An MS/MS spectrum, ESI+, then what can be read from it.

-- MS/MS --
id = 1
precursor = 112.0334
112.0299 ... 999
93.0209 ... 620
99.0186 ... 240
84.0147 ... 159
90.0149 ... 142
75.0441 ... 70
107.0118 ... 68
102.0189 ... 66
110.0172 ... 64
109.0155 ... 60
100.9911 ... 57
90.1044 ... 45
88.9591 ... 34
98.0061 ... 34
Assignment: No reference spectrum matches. No confident formula. RT = 1.7 min

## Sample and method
Acquired on: maXis
Study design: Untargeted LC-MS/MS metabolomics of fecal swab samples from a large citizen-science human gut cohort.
Sample metadata: run type: blank
Dataset: AmericanGut3K dataset
